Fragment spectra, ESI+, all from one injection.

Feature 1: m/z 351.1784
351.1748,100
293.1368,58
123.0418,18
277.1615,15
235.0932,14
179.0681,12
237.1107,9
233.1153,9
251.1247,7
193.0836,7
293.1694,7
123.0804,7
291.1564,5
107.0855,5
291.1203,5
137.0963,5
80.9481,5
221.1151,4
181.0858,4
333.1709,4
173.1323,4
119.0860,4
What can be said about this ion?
Candidate ion formulas, none certain: C17H28NaO6+ (75% of fragment height). Small ions: 173.1323 C13H17+, 137.0963 C9H13O+, 119.0860 C9H11+, 107.0855 C8H11+. Eluted at 8.1 min.

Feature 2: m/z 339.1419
209.0788,100 (C9H14NaO4+)
339.1424,80 (precursor)
137.0574,56 (C6H10NaO2+)
123.0418,43 (C5H8NaO2+)
265.1050,23 (C12H18NaO5+ loss of C3H6O2)
121.0626,21 (C6H10NaO+)
123.0806,20
101.0598,20 (C5H9O2+)
193.0842,14 (C9H14NaO3+)
265.1400,13
179.0692,13
102.0632,12
276.1724,11
125.0209,11 (C4H6NaO3+)
235.1296,11
251.1253,10 (C12H20NaO4+ loss of C3H4O3)
80.9480,10
251.0890,9 (C11H16NaO5+ loss of C4H8O2)
221.1517,8 (C12H22NaO2+)
253.1035,8
279.1199,7 (C13H20NaO5+ loss of C2H4O2)
165.0522,7 (C7H10NaO3+)
What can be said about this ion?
Likely formula C15H24O7 ([M+Na]+, ion C15H24NaO7+). Eluted at 8.1 min.

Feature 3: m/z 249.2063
115.1119,100 (C7H15O+)
173.1539,65 (C10H21O2+ loss of C3H8O2)
117.0912,57 (C6H13O2+)
191.0687,21
231.1383,19
173.0961,19
175.0505,18
213.0312,18
189.1278,16
80.9481,12
145.1015,12
231.0419,12
189.0910,12
203.1438,11
97.1016,10 (C7H13+)
177.0310,10
185.1328,9
191.1069,9
119.0856,9 (C9H11+)
137.0966,9
159.0204,9
133.1015,9 (C10H13+)
Annotation?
Likely formula C13H28O4 ([M+H]+, ion C13H29O4+). Eluted at 8.1 min.

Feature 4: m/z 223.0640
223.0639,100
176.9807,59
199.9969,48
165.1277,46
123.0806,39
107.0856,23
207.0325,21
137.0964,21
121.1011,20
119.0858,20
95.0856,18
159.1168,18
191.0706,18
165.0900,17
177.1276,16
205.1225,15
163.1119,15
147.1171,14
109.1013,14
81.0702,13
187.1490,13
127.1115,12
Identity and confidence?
Small ions: 127.1115 C8H15O+, 119.0858 C9H11+, 107.0856 C8H11+, 95.0856 C7H11+, 81.0702 C6H9+. Eluted at 8.2 min.

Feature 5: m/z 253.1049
123.0418,100 (C5H8NaO2+)
253.1049,56 (precursor)
195.0997,39 (C9H16NaO3+ loss of C2H2O2)
179.0682,38 (C8H12NaO3+ loss of C3H6O2)
137.0578,31 (C6H10NaO2+)
123.0804,16
121.0630,14 (C6H10NaO+)
111.0806,10 (C7H11O+)
115.0756,9 (C6H11O2+)
193.1223,8
121.1012,8 (C9H13+)
175.1118,7
80.9481,7
133.1006,7 (C10H13+)
235.1333,7
97.0649,7 (C6H9O+)
107.0855,6 (C8H11+)
125.0209,6 (C4H6NaO3+)
153.0909,6 (C9H13O2+)
137.0959,6 (C9H13O+)
109.1018,6 (C8H13+)
119.0857,5 (C9H11+)
Best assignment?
Likely formula C11H18O5 ([M+Na]+, ion C11H18NaO5+). Eluted at 8.2 min.

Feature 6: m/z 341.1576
123.0417,100 (C5H8NaO2+)
341.1593,92 (precursor)
137.0575,70 (C6H10NaO2+)
193.0844,36 (C9H14NaO3+)
211.0940,29 (C9H16NaO4+)
209.0788,28 (C9H14NaO4+)
237.1106,23 (C11H18NaO4+)
121.0626,22 (C6H10NaO+)
197.0789,19 (C8H14NaO4+)
97.0649,17 (C6H9O+)
179.0678,17 (C8H12NaO3+)
235.1305,16 (C12H20NaO3+)
183.0628,16 (C7H12NaO4+)
253.1051,13 (C11H18NaO5+ loss of C4H8O2)
267.1196,13 (C12H20NaO5+ loss of C3H6O2)
99.0440,12 (C5H7O2+)
181.0833,11 (C8H14NaO3+)
151.0733,11 (C7H12NaO2+)
121.1014,10 (C9H13+)
179.1068,10 (C11H15O2+)
109.0650,10 (C7H9O+)
123.0807,9
What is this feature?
Likely formula C15H26O7 ([M+Na]+, ion C15H26NaO7+). Eluted at 8.3 min.

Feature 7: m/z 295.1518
295.1518,100 (precursor)
237.1100,83 (C11H18NaO4+ loss of C3H6O)
123.0417,34 (C5H8NaO2+)
195.0994,33 (C9H16NaO3+)
179.0682,28 (C8H12NaO3+)
90.9768,10
181.0833,8 (C8H14NaO3+)
158.9644,8
123.0805,7
137.0577,6 (C6H10NaO2+)
177.0886,6 (C9H14NaO2+)
235.1313,5 (C12H20NaO3+ loss of C2H4O2)
207.0994,5 (C10H16NaO3+ loss of C4H8O2)
221.1157,4 (C11H18NaO3+ loss of C3H6O2)
179.1054,4
209.0788,4 (C9H14NaO4+ loss of C5H10O)
107.0858,4 (C8H11+)
121.1014,4 (C9H13+)
223.0944,4 (C10H16NaO4+ loss of C4H8O)
163.0733,3 (C8H12NaO2+)
237.1465,3
277.1432,3
Which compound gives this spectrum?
Ion formula probably C14H24NaO5+. Eluted at 8.3 min.

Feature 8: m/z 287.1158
287.1158,100 (precursor)
260.1048,61 (C16H15NNaO+ loss of HCN)
226.2165,13
240.9099,10
82.9451,5
222.8997,5
123.0418,4
181.0647,4 (C13H9O+)
97.0647,4 (C6H9O+)
99.0437,3
139.0739,3
95.0859,3 (C7H11+)
197.0784,3
137.0580,3
149.0966,3 (C10H13O+)
269.1534,3
93.0700,3 (C7H9+)
213.1096,2
81.0701,2
109.0649,2
159.1178,2
121.1014,2
Which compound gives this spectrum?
Likely formula C17H16N2O ([M+Na]+, ion C17H16N2NaO+). Another ion of the same compound would help confirm this. Eluted at 8.4 min.

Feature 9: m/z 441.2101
123.0418,100 (C5H8NaO2+)
237.1092,41 (C11H18NaO4+)
441.2045,40
311.1473,28 (C14H24NaO6+)
137.0575,24 (C6H10NaO2+)
193.0833,23 (C9H14NaO3+)
251.1255,19 (C12H20NaO4+)
181.0837,17 (C8H14NaO3+)
179.0685,17 (C8H12NaO3+)
253.1045,15 (C11H18NaO5+)
121.0630,14 (C6H10NaO+)
197.0780,13 (C8H14NaO4+)
123.0803,13
211.0951,12 (C9H16NaO4+)
293.1378,10
253.1411,10 (C12H22NaO4+)
209.0785,9 (C9H14NaO4+)
80.9484,9
125.0211,8 (C4H6NaO3+)
235.1306,8 (C12H20NaO3+)
195.1000,8 (C9H16NaO3+)
177.0892,7 (C9H14NaO2+)
Best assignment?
Likely formula C20H34O9 ([M+Na]+, ion C20H34NaO9+). Eluted at 8.4 min.

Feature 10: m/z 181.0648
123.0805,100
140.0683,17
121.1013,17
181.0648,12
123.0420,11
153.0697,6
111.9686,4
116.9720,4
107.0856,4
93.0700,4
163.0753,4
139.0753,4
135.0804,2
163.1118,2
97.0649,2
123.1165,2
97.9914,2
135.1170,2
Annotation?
Ion formula probably C13H9O+. Much of the strong signal is not assigned to this ion. Eluted at 8.4 min.

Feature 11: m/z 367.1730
123.0417,100 (C5H8NaO2+)
367.1727,91 (precursor)
237.1100,86 (C11H18NaO4+)
137.0576,40 (C6H10NaO2+)
179.0683,31 (C8H12NaO3+)
293.1367,23 (C14H22NaO5+ loss of C3H6O2)
193.0837,19 (C9H14NaO3+)
121.0623,19 (C6H10NaO+)
123.0805,18
235.0948,10 (C11H16NaO4+)
195.0992,10 (C9H16NaO3+)
181.0822,9
307.1530,9 (C15H24NaO5+ loss of C2H4O2)
209.0785,9 (C9H14NaO4+)
249.1102,9 (C12H18NaO4+)
235.1304,8 (C12H20NaO3+)
221.1157,8 (C11H18NaO3+)
177.0887,8 (C9H14NaO2+)
309.1316,8 (C14H22NaO6+ loss of C3H6O)
309.1627,8
163.0736,7 (C8H12NaO2+)
197.0785,7 (C8H14NaO4+)
What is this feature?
Likely formula C17H28O7 ([M+Na]+, ion C17H28NaO7+). Eluted at 8.4 min.

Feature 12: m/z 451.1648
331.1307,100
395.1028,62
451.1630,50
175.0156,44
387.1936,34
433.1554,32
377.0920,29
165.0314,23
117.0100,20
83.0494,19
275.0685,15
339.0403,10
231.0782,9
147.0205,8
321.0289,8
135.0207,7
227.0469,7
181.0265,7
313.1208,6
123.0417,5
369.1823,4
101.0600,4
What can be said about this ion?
Candidate ion formulas, none certain: C19H33O8P2+ (97% of fragment height); C24H29NaO5P+ (100% of fragment height). Top candidate: [M+H]+ of C19H32O8P2. If C19H33O8P2+: peaks explained: 433.1554 C19H31O7P2+, 395.1028 C15H25O8P2+, 377.0920 C15H23O7P2+, 369.1823 C19H30O5P+, 339.0403 C11H17O8P2+, 321.0289 C11H15O7P2+, 313.1208 C15H22O5P+, 231.0782 C10H16O4P+, 227.0469 C10H12O4P+, 181.0265 C5H10O5P+, 175.0156 C6H8O4P+, 165.0314 C5H10O4P+, 147.0205 C5H8O3P+, 135.0207 C4H8O3P+, 83.0494 C5H7O+. Losses from the precursor: H2O to 433.1554, C4H8 to 395.1028. Eluted at 8.4 min.

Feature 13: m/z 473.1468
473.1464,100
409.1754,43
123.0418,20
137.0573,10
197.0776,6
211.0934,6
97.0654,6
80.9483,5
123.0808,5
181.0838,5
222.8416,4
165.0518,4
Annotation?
Small ions: 97.0654 C6H9O+. Eluted at 8.4 min.

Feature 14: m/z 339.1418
209.0785,100 (C9H14NaO4+)
339.1417,93 (precursor)
316.0529,60
84.9600,50
137.0574,50 (C6H10NaO2+)
123.0418,45 (C5H8NaO2+)
288.0578,20
265.1055,18 (C12H18NaO5+ loss of C3H6O2)
123.0802,17
121.0624,16 (C6H10NaO+)
235.1315,15 (C12H20NaO3+)
334.0628,13
82.9452,11
177.0894,9 (C9H14NaO2+)
102.9705,9
298.0432,9
97.0650,9 (C6H9O+)
223.0954,8
149.0582,8 (C7H10NaO2+)
80.9479,7
84.9647,7
81.0700,7 (C6H9+)
What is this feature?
Ion formula probably C15H24NaO7+. Eluted at 8.4 min.

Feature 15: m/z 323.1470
323.1477,100 (precursor)
265.1052,28 (C12H18NaO5+ loss of C3H6O)
235.1306,15 (C12H20NaO3+ loss of C3H4O3)
123.0417,8 (C5H8NaO2+)
193.0836,8 (C9H14NaO3+)
209.0793,8 (C9H14NaO4+)
177.0887,6 (C9H14NaO2+)
237.1107,5 (C11H18NaO4+ loss of C4H6O2)
137.0577,4 (C6H10NaO2+)
123.0807,4
305.1742,3
179.0682,3 (C8H12NaO3+)
263.1256,3 (C13H20NaO4+ loss of C2H4O2)
191.0683,3 (C9H12NaO3+)
249.1099,3 (C12H18NaO4+ loss of C3H6O2)
217.1210,3 (C12H18NaO2+)
223.0942,3 (C10H16NaO4+)
80.9483,2
219.0993,2 (C11H16NaO3+)
277.1414,2 (C14H22NaO4+ loss of CH2O2)
175.1107,2
111.0807,2 (C7H11O+)
Which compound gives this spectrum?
Likely formula C15H24O6 ([M+Na]+, ion C15H24NaO6+). Eluted at 8.4 min.

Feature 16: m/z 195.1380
177.1640,100
121.1013,52 (C9H13+ loss of C3H6O2)
95.0857,34 (C7H11+)
107.0857,30 (C8H11+ loss of C4H8O2)
136.0475,30
109.1013,22 (C8H13+ loss of C4H6O2)
135.1169,18 (C10H15+ loss of C2H4O2)
137.0962,16 (C9H13O+ loss of C3H6O)
89.0598,15
81.0701,15 (C6H9+)
149.1327,15 (C11H17+ loss of CH2O2)
93.0701,13 (C7H9+)
135.0443,12
111.0805,11 (C7H11O+ loss of C5H8O)
125.0961,11 (C8H13O+ loss of C4H6O)
113.0962,8 (C7H13O+ loss of C5H6O)
159.1172,8 (C12H15+ loss of 2 H2O)
137.1324,7 (C10H17+ loss of C2H2O2)
119.0858,7 (C9H11+ loss of C3H8O2)
167.1432,6 (C11H19O+ loss of CO)
153.0913,6 (C9H13O2+ loss of C3H6)
83.0859,6 (C6H11+)
Annotation?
Likely formula C12H18O2 ([M+H]+, ion C12H19O2+). Eluted at 8.5 min.

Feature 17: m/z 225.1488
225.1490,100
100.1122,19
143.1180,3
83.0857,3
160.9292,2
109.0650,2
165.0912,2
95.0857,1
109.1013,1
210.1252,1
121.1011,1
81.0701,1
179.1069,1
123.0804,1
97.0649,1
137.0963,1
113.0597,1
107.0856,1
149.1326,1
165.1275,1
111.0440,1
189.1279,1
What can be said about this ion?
Likely formula C13H20O3 ([M+H]+, ion C13H21O3+). Eluted at 8.5 min.

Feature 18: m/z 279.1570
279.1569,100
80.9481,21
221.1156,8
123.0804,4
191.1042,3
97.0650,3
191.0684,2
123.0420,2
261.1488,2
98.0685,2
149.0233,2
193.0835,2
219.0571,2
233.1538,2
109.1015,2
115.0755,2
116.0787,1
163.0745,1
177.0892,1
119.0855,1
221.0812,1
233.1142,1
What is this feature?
Ion formula probably C14H24NaO4+. Eluted at 8.6 min.

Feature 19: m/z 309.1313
309.1311,100 (precursor)
251.1253,10 (C12H20NaO4+ loss of C2H2O2)
179.0686,8 (C8H12NaO3+)
123.0418,5 (C5H8NaO2+)
123.0805,5
251.0893,4 (C11H16NaO5+ loss of C3H6O)
137.0577,4 (C6H10NaO2+)
237.1101,4 (C11H18NaO4+ loss of C3H4O2)
80.9481,4
291.1572,3
163.0730,3 (C8H12NaO2+)
125.0210,3 (C4H6NaO3+)
169.0472,3 (C6H10NaO4+)
193.0833,2 (C9H14NaO3+)
121.0624,2 (C6H10NaO+)
207.0997,2 (C10H16NaO3+)
121.1017,2 (C9H13+)
195.1004,2
235.1300,2 (C12H20NaO3+ loss of C2H2O3)
164.0811,2
291.1941,2
249.1474,2
Which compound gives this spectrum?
Likely formula C14H22O6 ([M+Na]+, ion C14H22NaO6+). Eluted at 8.7 min.

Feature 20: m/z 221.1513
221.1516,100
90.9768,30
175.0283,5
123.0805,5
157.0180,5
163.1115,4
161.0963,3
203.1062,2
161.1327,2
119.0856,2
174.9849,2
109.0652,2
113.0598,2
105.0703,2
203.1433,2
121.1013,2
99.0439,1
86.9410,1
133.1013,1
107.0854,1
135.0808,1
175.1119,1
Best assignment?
Ion formula probably C12H22NaO2+. A better scan would help confirm this. Eluted at 8.7 min.

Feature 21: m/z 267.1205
267.1206,100 (precursor)
209.0786,29 (C9H14NaO4+ loss of C3H6O)
123.0805,15
193.0845,15 (C9H14NaO3+ loss of C3H6O2)
179.0683,12 (C8H12NaO3+ loss of C4H8O2)
203.1435,12
123.0419,9 (C5H8NaO2+)
121.1013,9 (C9H13+)
221.1542,9
179.1053,8 (C9H16NaO2+ loss of C3H4O3)
109.0649,7 (C7H9O+)
165.0915,7 (C10H13O2+)
169.0860,6 (C9H13O3+ loss of C3H7NaO2)
80.9481,6
163.1111,6 (C11H15O+)
81.0702,6 (C6H9+)
137.0576,6 (C6H10NaO2+)
231.1382,5
139.0753,5 (C8H11O2+)
93.0701,5 (C7H9+)
249.1113,5
82.9450,5
What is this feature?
Likely formula C12H20O5 ([M+Na]+, ion C12H20NaO5+). Eluted at 8.7 min.

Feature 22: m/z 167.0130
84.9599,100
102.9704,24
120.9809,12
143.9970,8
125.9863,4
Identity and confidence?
Reads as inorganic or metal-containing ion. Eluted at 8.8 min.

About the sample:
Source given for the study: environmental samples
MS platform: Q Exactive
This injection: time: initial; setting: dark incubation experiment; material: seawater dissolved organic matter extract; extract: PPL solid-phase extraction, methanol eluate
Project: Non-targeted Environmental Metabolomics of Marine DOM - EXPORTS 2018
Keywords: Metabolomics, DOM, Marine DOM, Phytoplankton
